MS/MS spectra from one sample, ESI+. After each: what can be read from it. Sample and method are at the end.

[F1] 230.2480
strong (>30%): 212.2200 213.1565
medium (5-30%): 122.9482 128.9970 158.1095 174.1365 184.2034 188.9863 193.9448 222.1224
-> Tentative composition C14H32NO+. Some main peaks are unassigned, so the spectrum may be mixed. RT = 955 s

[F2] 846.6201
strong (>30%): 661.6035
medium (5-30%): 564.2819 639.8082 662.6212 [C39H85NO4P+] 748.6437 [C46H86NO6+ loss of H3PO4] 759.4434 761.3463 787.6305 802.3667 811.5851 [C46H84O9P+ loss of H2O + NH3]
-> Tentatively the lipid PS 40:1 (C46H88NO10P, [M+H]+). RT = 736 s

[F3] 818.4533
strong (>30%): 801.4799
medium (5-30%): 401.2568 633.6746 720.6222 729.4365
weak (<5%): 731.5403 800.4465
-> Tentative composition C40H68NO16+. This scan alone may not settle the call. Some main peaks are unassigned, so the spectrum may be mixed. RT = 618 s

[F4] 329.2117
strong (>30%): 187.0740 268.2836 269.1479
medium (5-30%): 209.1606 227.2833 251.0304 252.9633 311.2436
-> The ion is C21H29O3+. This scan alone may not settle the call. Some main peaks are unassigned, so the spectrum may be mixed. RT = 894 s

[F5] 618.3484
strong (>30%): 129.0546 [C6H9O3+] 183.1014 [C10H15O3+] 201.1119 [C10H17O4+]
medium (5-30%): 101.0598 [C5H9O2+] 111.0441 [C6H7O2+] 147.0651 [C6H11O4+] 255.1590 [C14H23O4+] 311.1486 [C16H23O6+] 329.1592 [C16H25O7+] 401.2165 [C20H33O8+]
-> Likely (AA-BD)3 cyclic, O=C1CCCCC(=O)OCCCCOC(=O)CCCCC(=O)OCCCCOC(=O)CCCCC(=O)OCCCCO1 (C30H48O12, [M+NH4]+). RT = 496 s.
Candidates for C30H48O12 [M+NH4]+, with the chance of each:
  0.82 (AA-BD)3 cyclic, O=C1CCCCC(=O)OCCCCOC(=O)CCCCC(=O)OCCCCOC(=O)CCCCC(=O)OCCCCO1
  0.18 none of these

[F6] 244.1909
strong (>30%): 128.9534 226.1799 [C13H24NO2+ loss of H2O]
medium (5-30%): 114.0550 [C5H8NO2+] 118.1201 180.1734 181.1590 [C12H21O+ loss of CH5NO2] 186.9120 208.1694 [C13H22NO+ loss of 2 H2O] 213.0734 244.1928 [precursor]
-> Likely formula C13H25NO3 ([M+H]+, ion C13H26NO3+). RT = 224 s.
Candidates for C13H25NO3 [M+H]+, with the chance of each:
  0.23 N-Undecanoylglycine, CCCCCCCCCCC(=O)NCC(=O)O
  0.77 none of these

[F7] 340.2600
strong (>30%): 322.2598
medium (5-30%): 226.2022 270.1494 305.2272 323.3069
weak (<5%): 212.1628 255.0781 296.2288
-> The ion is C18H34N3O3+. This scan alone may not settle the call. Some main peaks are unassigned, so the spectrum may be mixed. RT = 228 s

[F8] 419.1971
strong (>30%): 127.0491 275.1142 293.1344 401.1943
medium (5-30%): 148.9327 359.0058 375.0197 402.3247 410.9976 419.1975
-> Tentative composition C25H27N2O4+. RT = 547 s

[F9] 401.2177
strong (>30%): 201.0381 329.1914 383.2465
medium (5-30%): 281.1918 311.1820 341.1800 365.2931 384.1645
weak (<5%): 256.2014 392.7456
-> The ion is C20H33O8+. This scan alone may not settle the call. Some main peaks are unassigned, so the spectrum may be mixed. RT = 409 s

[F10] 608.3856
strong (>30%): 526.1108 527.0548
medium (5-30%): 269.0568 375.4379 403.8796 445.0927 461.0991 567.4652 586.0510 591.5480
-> The ion is C26H58NO14+. This scan alone may not settle the call. Some main peaks are unassigned, so the spectrum may be mixed. RT = 192 s

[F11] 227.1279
strong (>30%): 95.0857 [C7H11+] 107.0856 [C8H11+] 109.1013 [C8H13+] 123.1167 [C9H15+] 129.0698 [C10H9+ loss of C2H10O4] 135.1171 [C10H15+ loss of C2H4O4] 149.1329 [C11H17+ loss of CH2O4] 151.1482 191.1790 199.1017
-> Likely formula C12H18O4 ([M+H]+, ion C12H19O4+). RT = 474 s

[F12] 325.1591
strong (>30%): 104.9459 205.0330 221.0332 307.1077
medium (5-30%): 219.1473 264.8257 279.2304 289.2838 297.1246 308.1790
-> The ion is C24H21O+. This scan alone may not settle the call. Some main peaks are unassigned, so the spectrum may be mixed. RT = 543 s

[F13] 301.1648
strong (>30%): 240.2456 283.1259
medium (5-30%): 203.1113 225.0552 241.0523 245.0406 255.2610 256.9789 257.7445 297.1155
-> Tentative composition C15H25O6+. Another ion of the same compound would help confirm this. Some main peaks are unassigned, so the spectrum may be mixed. RT = 408 s

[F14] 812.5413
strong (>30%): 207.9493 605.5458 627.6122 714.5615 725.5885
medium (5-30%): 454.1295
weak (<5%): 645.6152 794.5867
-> Tentative composition C42H80NNaO10P+. RT = 411 s

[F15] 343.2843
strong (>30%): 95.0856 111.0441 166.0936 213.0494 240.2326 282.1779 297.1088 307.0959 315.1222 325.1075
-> Low-mass fragments fit 111.0441 C6H7O2+, 95.0856 C7H11+. Formula: undetermined. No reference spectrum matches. RT = 155 s

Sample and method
Organism or sample type: Homo sapiens
Acquired on: LTQ Orbitrap Velos
Study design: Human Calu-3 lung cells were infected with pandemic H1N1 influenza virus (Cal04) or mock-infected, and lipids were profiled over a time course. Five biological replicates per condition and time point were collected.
Time: 7 h
Extract: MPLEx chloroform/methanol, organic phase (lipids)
Material: cultured lung cells, lipid extract
Strain: Calu-3
Method: lipidomics LC-MS/MS, positive mode, C18 column, LTQ Orbitrap Velos
Treatment: mock infection
Project: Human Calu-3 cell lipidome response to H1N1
